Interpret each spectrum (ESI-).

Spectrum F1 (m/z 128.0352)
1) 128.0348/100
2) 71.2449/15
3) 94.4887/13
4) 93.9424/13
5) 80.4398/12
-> Ion formula probably C5H6NO3-. A better scan would help confirm this. It comes off at 8.4 min. Energy setting: 35.

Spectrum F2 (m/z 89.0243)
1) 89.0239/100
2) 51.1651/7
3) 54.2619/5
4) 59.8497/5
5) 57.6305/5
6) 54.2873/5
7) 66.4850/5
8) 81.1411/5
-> Composition C3H5O3-; not identified further. A better scan would help confirm this. It comes off at 8.5 min. Energy setting: 35.

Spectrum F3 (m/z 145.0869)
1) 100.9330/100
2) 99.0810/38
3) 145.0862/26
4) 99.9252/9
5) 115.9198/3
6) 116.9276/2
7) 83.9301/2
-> Mass differences fit CH2O2 to 99.0810. It comes off at 8.5 min. Energy setting: 35.

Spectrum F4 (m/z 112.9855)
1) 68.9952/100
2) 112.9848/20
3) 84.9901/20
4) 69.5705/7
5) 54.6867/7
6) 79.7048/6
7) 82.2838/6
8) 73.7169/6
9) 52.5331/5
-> Likely Trifluoroacetic acid, O=C(O)C(F)(F)F (C2HF3O2, [M-H]-). It comes off at 8.4 min. Energy setting: 35.
Possible structures for C2HF3O2 [M-H]- (probability): Trifluoroacetic acid, O=C(O)C(F)(F)F (0.81); not listed (0.19)
Peaks: 68.9952 = CF3- loss of CO2; 84.9901 = CF3O- loss of CO; 112.9848 = C2F3O2- (precursor)

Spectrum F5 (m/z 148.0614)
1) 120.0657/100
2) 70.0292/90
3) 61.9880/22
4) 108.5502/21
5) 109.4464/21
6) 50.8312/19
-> Ion formula probably C5H10NO4-. It comes off at 8.4 min. Energy setting: 35.
Peaks: 70.0292 = C3H4NO- loss of C2H6O3; 120.0657 = C4H10NO3- loss of CO

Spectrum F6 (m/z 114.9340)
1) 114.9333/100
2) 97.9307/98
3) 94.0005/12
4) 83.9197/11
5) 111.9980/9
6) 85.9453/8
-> Likely inorganic or metal-containing ion. It comes off at 8.5 min. Energy setting: 35.

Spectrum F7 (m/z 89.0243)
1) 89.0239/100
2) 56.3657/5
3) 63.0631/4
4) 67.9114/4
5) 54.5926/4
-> Composition C3H5O3-; not identified further. A better scan would help confirm this. It comes off at 8.4 min. Energy setting: 35.

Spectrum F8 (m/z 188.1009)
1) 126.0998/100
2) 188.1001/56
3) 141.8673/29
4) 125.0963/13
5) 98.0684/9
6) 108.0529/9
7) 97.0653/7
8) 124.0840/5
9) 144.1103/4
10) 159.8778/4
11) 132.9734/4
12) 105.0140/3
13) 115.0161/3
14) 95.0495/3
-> Composition C9H15O4-; not identified further. What was isolated is the M+1 isotope of that ion. It comes off at 8.5 min. Energy setting: 35.

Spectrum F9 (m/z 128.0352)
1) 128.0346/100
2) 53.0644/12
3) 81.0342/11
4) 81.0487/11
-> Composition C5H6NO3-; not identified further. It comes off at 8.6 min. Energy setting: 35.

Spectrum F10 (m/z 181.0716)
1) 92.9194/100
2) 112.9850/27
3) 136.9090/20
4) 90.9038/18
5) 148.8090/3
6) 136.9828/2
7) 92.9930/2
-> Ion formula probably C6H13O6-. A better scan would help confirm this. Much of the strong signal is not assigned to this ion. The spectrum may be mixed. It comes off at 8.4 min. Energy setting: 35.

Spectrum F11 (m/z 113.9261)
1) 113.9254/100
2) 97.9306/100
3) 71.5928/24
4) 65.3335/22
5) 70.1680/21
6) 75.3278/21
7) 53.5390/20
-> Likely inorganic or metal-containing ion. A better scan would help confirm this. It comes off at 8.4 min. Energy setting: 35.

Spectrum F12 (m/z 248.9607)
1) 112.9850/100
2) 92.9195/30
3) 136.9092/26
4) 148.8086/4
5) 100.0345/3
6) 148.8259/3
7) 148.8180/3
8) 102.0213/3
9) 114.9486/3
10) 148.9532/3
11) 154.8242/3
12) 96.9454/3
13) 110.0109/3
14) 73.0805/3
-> Likely inorganic or metal-containing ion. A better scan would help confirm this. It comes off at 8.6 min. Energy setting: 35.

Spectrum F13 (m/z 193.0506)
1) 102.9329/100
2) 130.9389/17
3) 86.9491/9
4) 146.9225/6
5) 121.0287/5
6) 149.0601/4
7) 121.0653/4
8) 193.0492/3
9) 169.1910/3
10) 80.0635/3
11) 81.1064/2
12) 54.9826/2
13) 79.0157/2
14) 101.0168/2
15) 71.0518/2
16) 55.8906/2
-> Ion formula probably C10H9O4-. Much of the strong signal is not assigned to this ion. It comes off at 8.5 min. Energy setting: 35.

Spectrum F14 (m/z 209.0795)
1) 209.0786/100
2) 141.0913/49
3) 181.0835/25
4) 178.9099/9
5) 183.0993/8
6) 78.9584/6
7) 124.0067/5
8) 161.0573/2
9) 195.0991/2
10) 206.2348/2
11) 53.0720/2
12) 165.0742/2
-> C9H14NaO4-; most likely C9H16O4 as [M+Na-2H]-. No structure assigned. Another ion of the same compound would help confirm this. It comes off at 8.5 min. Energy setting: 35.
Peaks: 141.0913 = C8H13O2- loss of CHNaO2; 161.0573 = C8H10NaO2- loss of CH4O2; 181.0835 = C8H14NaO3- loss of CO; 209.0786 = C9H14NaO4- (precursor)

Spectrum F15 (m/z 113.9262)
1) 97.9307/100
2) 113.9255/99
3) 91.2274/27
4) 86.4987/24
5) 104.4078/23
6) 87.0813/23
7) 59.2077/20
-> Likely inorganic or metal-containing ion. A better scan would help confirm this. It comes off at 8.3 min. Energy setting: 35.

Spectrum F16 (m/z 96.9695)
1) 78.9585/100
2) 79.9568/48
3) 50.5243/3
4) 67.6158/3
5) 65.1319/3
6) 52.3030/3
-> Ion formula probably CH2ClO3-. A better scan would help confirm this. The spectrum may be mixed. It comes off at 8.5 min. Energy setting: 35.
Possible structures for CH3ClO3 [M-H]- (probability): chloromethanetriol, OC(O)(O)Cl (0.26); not listed (0.74)
Peaks: 78.9585 = CClO2- loss of H2O

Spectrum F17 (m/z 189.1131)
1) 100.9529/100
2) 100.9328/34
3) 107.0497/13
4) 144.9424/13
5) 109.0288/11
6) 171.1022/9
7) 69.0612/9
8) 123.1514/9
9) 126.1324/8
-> Ion formula probably C9H17O4-. Much of the strong signal is not assigned to this ion. The spectrum may be mixed. It comes off at 8.4 min. Energy setting: 35.

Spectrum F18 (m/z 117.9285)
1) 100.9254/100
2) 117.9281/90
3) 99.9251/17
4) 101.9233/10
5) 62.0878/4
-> Likely inorganic or metal-containing ion. A better scan would help confirm this. It comes off at 8.5 min. Energy setting: 35.

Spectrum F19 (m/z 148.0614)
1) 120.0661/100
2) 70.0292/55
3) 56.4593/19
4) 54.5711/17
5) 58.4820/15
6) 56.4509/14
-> Ion formula probably C5H10NO4-. It comes off at 8.3 min. Energy setting: 35.
Possible structures for C5H11NO4 [M-H]- (probability): N-[1,3-dihydroxy-2-(hydroxymethyl)propan-2-yl]formamide, O=CNC(CO)(CO)CO (0.14); N-(2,3,4-trihydroxybutyl)formamide, O=CNCC(O)C(O)CO (0.04); not listed (0.82)
Peaks: 70.0292 = C3H4NO- loss of C2H6O3; 120.0661 = C4H10NO3- loss of CO

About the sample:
Species: Homo sapiens
MS platform: Thermo Fusion Tribrid Orbitrap
This injection: material: colon biopsy; treatment: before FMT-AID; clinical group: ulcerative colitis; factor: Pre-FMT; sample source: Biopsy; chromatography: Reversed phase; ACQUITY UPLC CSH C18 (100 x 1 mm, 1.7 um)
Study: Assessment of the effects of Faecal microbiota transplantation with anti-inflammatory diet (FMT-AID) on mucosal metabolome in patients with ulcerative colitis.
